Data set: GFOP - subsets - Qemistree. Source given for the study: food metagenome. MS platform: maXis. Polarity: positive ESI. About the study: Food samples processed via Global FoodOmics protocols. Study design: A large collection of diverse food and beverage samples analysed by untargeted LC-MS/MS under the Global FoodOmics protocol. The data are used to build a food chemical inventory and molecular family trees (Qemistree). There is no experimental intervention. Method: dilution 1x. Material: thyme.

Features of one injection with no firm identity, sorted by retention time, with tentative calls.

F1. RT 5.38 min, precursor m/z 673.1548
135.0446:79[C8H7O2+] 137.0262:30 139.0398:77[C7H7O3+] 145.0286:29 151.0382:32 161.0609:32 163.0396:999[C9H7O3+] 164.0426:90 181.0473:59 267.0641:33 268.0712:71 294.0568:30 295.0597:138[C17H11O5+] 296.0675:38 311.0587:47 312.0629:235[C17H12O6+•] 313.0706:169[C17H13O6+] 314.0781:46 323.0548:41[C18H11O6+] 330.0732:128[C17H14O7+•] 359.0768:68[C18H15O8+] 365.0646:68 429.1002:43[C25H17O7+] 475.1055:45[C26H19O9+ loss of C9H10O5] 491.0959:72 492.1017:77 493.1133:199[C26H21O10+ loss of C9H8O4] 494.1136:55
What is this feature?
C35H29O14+; most likely C35H28O14 as [M+H]+. No structure assigned. This scan alone may not settle the call.

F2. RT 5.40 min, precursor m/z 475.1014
133.0310:24 135.0440:77[C8H7O2+] 145.0299:33 149.0722:16 151.0375:16 163.0394:276[C9H7O3+] 164.0432:48 191.0361:19 228.0396:50 267.0643:41 283.0586:44 295.0643:17 311.0554:90[C17H11O6+ loss of C9H8O3] 312.0631:999[C17H12O6+•] 313.0676:165 314.0679:26
Which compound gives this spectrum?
Tentative composition C26H19O9+. This scan alone may not settle the call.

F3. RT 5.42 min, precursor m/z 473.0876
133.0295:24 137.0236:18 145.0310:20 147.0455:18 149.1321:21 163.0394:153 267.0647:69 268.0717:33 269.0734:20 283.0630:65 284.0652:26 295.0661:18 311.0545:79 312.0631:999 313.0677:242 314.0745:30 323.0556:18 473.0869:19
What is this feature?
Tentative formulas, best first: C18H21N2O11S+ (97% of fragment height).

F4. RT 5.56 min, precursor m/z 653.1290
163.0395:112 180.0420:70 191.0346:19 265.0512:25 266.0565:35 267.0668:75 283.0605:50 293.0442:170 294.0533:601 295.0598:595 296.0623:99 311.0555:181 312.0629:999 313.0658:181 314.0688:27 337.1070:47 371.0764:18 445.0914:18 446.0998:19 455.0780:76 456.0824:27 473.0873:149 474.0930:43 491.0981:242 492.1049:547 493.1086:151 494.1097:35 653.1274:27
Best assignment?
Tentative formulas, best first: C35H25O13+ (98% of fragment height).

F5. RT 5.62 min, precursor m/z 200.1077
106.0656:123[C7H8N+ loss of C6H6O] 107.0731:179[C7H9N+•] 108.0449:223[C6H6NO+ loss of C7H8] 109.0527:999[C6H7NO+•] 110.0547:31 155.0831:28 167.0748:22 183.0715:16 185.0823:74 198.0935:14 200.1078:304[C13H14NO+ precursor]
Identity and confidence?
[M+H]+ of C13H13NO; a weak lead is 3-(4-methylanilino)phenol, Cc1ccc(Nc2cccc(O)c2)cc1 or something close to it. Class: Benzene and substituted derivatives.

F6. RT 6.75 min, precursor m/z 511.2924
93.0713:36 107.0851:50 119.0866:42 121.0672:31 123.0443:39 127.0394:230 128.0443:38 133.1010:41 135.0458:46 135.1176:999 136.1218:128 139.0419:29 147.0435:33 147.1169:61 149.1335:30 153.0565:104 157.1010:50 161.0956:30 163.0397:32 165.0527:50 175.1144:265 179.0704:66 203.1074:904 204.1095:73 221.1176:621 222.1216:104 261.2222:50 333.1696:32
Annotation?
Small ions: 147.1169 C11H15+, 135.1176 C10H15+.

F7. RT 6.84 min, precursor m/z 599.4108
119.0860:94[C9H11+] 121.1009:188[C9H13+] 123.0811:99[C8H11O+] 133.1026:100[C10H13+] 135.0823:88 143.0856:110[C11H11+] 145.1023:179[C11H13+] 149.0977:116 151.0762:175[C9H11O2+] 157.1021:140[C12H13+] 159.1186:116 165.0916:288[C10H13O2+] 167.1071:126[C10H15O2+] 171.1178:123[C13H15+] 183.1185:153[C14H15+] 185.1328:117[C14H17+] 189.1280:97[C13H17O+] 197.1327:146[C15H17+] 203.1434:135[C14H19O+] 207.1369:111 209.1314:130 221.1547:470[C14H21O2+] 233.1541:296[C15H21O2+] 281.1911:101[C20H25O+] 339.2894:202[C21H39O3+] 507.3479:716[C33H47O4+ loss of C7H8] 508.3508:257 599.4102:999[C40H55O4+ precursor]
Best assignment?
Tentative composition C40H55O4+.

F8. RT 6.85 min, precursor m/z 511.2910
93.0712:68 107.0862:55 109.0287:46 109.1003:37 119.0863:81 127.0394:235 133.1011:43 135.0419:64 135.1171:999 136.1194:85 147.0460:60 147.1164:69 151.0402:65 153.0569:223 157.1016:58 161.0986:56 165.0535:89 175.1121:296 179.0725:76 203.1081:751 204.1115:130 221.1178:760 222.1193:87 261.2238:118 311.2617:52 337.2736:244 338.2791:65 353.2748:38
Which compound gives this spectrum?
Small ions: 157.1016 C12H13+, 135.1171 C10H15+, 119.0863 C9H11+, 107.0862 C8H11+, 93.0712 C7H9+.

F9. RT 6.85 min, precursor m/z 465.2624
83.0853:37 93.0718:16 97.1015:49[C7H13+] 98.9848:206[H4O4P+] 111.1163:38 116.9951:23 121.1012:58[C9H13+] 135.0820:20 135.1171:50[C10H15+] 155.0110:999[C3H8O5P+] 156.0195:24 219.2163:27 229.0448:36 237.2242:46 238.2265:35 287.0564:199 288.0596:29 311.2596:539[C19H35O3+ loss of C3H7O5P] 312.2617:128 313.2641:15 341.1723:15 447.2561:36
Identity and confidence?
A weak lead: LPG 16:1, C22H43O9P, [M+H-H2O]+.

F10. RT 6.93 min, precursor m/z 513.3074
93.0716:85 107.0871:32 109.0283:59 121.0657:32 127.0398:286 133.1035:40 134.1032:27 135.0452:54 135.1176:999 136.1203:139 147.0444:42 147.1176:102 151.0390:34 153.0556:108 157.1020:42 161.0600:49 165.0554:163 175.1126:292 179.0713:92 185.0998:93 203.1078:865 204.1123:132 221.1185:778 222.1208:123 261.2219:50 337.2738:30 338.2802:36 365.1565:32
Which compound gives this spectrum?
Small ions: 153.0556 C8H9O3+, 147.1176 C11H15+, 135.1176 C10H15+, 127.0398 C6H7O3+.

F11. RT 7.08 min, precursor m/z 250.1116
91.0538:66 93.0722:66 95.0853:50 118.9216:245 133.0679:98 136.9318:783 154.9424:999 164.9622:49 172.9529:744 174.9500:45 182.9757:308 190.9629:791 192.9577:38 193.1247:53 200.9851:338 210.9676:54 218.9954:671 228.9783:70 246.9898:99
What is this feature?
Small ions: 95.0853 C7H11+, 91.0538 C7H7+.

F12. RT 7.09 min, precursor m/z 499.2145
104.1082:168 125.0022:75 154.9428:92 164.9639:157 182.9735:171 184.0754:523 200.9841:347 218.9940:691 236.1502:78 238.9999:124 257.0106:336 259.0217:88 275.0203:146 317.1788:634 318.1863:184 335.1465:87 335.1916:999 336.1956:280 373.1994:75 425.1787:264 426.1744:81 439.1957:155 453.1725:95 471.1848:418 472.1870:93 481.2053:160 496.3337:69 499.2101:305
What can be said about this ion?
Losses from the precursor: H2O to 481.2053, C2H4 to 471.1848, C2H4O2 to 439.1957. Small ions: 104.1082 C5H14NO+.

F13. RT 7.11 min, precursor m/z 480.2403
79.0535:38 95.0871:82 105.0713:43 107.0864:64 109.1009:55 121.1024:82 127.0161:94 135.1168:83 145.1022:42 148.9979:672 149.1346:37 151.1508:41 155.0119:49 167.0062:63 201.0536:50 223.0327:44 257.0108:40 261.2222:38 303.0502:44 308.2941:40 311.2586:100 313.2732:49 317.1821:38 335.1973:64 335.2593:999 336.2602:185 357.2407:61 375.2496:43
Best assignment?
Small ions: 135.1168 C10H15+, 121.1024 C9H13+, 109.1009 C8H13+, 107.0864 C8H11+.

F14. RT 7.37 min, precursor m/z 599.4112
119.0854:56[C9H11+] 145.1031:62 147.0815:96[C10H11O+] 151.0770:69[C9H11O2+] 157.1018:80[C12H13+] 159.1157:56 163.1130:68[C11H15O+] 165.0917:567[C10H13O2+] 166.0959:60 181.1228:59[C11H17O2+] 183.1179:83[C14H15+] 185.1333:55[C14H17+] 203.1447:191[C14H19O+] 211.1481:57[C16H19+] 221.1544:999[C14H21O2+] 222.1587:155 247.1699:201[C16H23O2+] 287.2011:167[C19H27O2+] 299.2007:65[C20H27O2+] 313.2164:56[C21H29O2+] 327.2333:79[C22H31O2+] 365.2476:82[C25H33O2+] 391.2663:111[C27H35O2+] 419.2947:96[C29H39O2+ loss of C11H16O2] 427.2861:68[C27H39O4+ loss of C13H16] 507.3479:72[C33H47O4+ loss of C7H8] 519.3453:62 599.4105:492[C40H55O4+ precursor]
Identity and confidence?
Tentative composition C40H55O4+. Class: Prenol lipids.

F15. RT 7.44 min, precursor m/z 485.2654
95.0865:66[C7H11+] 97.1015:31 109.1017:68[C8H13+] 121.1032:37 123.1168:66[C9H15+] 133.1031:36 135.1183:31 147.1164:48 148.9982:999[C2H7NaO4P+] 150.0008:47 153.1285:34 161.1307:43 163.1507:31 167.0113:54 175.1473:33 189.1642:30 200.9832:29 218.9947:42 257.0098:29 263.2394:52[C18H31O+] 337.2039:69 337.2749:759[C21H37O3+ loss of C2H6NaO4P] 338.2272:29 338.2769:228 359.2611:68 377.2696:76 483.3785:109 485.2646:462[C23H43NaO7P+ precursor]
What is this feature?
[M+Na]+ of C23H43O7P; a weak lead is CCCCCC=CCC=CCCCCCCCC(=O)OCC(O)COP(=O)(O)OCC or something close to it. Class: Glycerophospholipids.
Candidates for C23H43O7P [M+Na]+, with the chance of each: CCCCCC=CCC=CCCCCCCCC(=O)OCC(O)COP(=O)(O)OCC: 35%; CCCCCC=CCC=CCCCCCCCC(=O)OCC(O)COP(=O)(OC)OC (in silico): 7%; none of these: 58%

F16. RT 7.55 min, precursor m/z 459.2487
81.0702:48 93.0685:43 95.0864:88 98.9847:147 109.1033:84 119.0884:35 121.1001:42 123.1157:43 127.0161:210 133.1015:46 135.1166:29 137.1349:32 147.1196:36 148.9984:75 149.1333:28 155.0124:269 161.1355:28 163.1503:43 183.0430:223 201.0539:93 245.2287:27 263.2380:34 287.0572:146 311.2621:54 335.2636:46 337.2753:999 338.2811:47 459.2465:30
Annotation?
Tentative composition C21H41NaO7P+. This scan alone may not settle the call. Much of the strong signal is not assigned to this ion.

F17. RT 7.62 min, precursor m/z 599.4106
119.0861:81[C9H11+] 133.1001:68 135.0815:57[C9H11O+] 143.0883:63 145.1026:120[C11H13+] 147.0804:76[C10H11O+] 151.0741:65 157.1017:73[C12H13+] 161.1351:68 163.1119:60[C11H15O+] 165.0907:506[C10H13O2+] 171.1172:64[C13H15+] 181.1243:57 183.1184:170[C14H15+] 185.1336:98[C14H17+] 197.1322:73[C15H17+] 203.1433:233[C14H19O+] 207.1357:85 211.1490:71[C16H19+] 221.1543:999[C14H21O2+] 222.1598:170 247.1706:141[C16H23O2+] 248.1741:68 287.2015:136[C19H27O2+] 299.2065:76 427.2863:71[C27H39O4+ loss of C13H16] 596.3914:69 599.4085:379[C40H55O4+ precursor]
What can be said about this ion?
Tentative composition C40H55O4+. Class: Prenol lipids.

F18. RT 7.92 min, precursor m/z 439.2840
95.0857:33 98.9845:266[H4O4P+] 109.1035:26 116.9949:38 123.1173:28 127.0165:254[C2H8O4P+] 155.0118:415[C3H8O5P+] 175.1498:29 183.0419:403[C5H12O5P+] 184.0417:26 201.0522:94[C5H14O6P+] 239.2392:52[C16H31O+] 257.2433:26 313.2751:999[C19H37O3+ loss of C2H7O4P] 314.2801:269
What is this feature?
[M+H]+ of C21H43O7P; a weak lead is CCCCCCCCCCCCCCCC(=O)OCC(O)COP(=O)(O)OCC or something close to it. Class: Glycerophospholipids.
Candidates for C21H43O7P [M+H]+, with the chance of each: CCCCCCCCCCCCCCCC(=O)OCC(O)COP(=O)(O)OCC: 69%; CCCCCCCCCCCCCCCC(=O)OCC(O)COP(=O)(OC)OC: 7%; none of these: 24%

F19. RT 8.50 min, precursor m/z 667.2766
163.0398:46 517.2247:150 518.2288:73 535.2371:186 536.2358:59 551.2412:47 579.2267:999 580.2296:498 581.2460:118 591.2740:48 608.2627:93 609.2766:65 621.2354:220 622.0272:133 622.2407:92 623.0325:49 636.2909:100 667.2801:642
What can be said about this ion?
Losses from the precursor: C2H6O to 621.2354, C5H8O4 to 535.2371.
